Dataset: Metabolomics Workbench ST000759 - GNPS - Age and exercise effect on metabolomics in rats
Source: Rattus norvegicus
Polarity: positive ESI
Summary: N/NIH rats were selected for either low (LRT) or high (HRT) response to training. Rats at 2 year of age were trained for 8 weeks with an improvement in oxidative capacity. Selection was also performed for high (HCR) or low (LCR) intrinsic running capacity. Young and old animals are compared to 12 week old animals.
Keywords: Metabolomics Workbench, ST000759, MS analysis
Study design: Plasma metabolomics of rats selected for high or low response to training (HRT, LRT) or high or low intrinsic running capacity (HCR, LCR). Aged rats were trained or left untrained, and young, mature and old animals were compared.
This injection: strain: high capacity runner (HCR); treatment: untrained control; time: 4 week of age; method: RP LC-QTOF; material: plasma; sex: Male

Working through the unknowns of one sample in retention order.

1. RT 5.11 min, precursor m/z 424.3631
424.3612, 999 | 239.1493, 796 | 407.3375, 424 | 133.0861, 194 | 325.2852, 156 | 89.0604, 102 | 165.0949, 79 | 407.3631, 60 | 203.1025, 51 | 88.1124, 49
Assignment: [M+NH4]+ of C22H46O6; a weak lead is Laureth-5, CCCCCCCCCCCCOCCOCCOCCOCCOCCO or something close to it. This scan alone may not settle the call.
Structure candidates for C22H46O6 [M+NH4]+, most likely first: Laureth-5, CCCCCCCCCCCCOCCOCCOCCOCCOCCO: 0.62 | CCCCCCCCCCC(C)OCCOCCOCCOCCOCCO: 0.04 | CCCCCCCCC(C)CCOCCOCCOCCOCCOCCO: 0.03 | not listed: 0.31

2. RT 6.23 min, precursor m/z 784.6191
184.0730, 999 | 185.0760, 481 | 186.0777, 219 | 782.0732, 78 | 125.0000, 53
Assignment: Ion formula C45H87NO7P+; adduct and structure open. Likely class: Glycerophospholipids. This scan alone may not settle the call.

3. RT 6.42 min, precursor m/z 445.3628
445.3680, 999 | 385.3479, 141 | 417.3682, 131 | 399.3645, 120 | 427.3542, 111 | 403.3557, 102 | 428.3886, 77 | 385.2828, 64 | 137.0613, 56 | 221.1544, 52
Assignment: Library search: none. No confident formula. Mass differences fit H2O to 427.3542, CO to 417.3682.
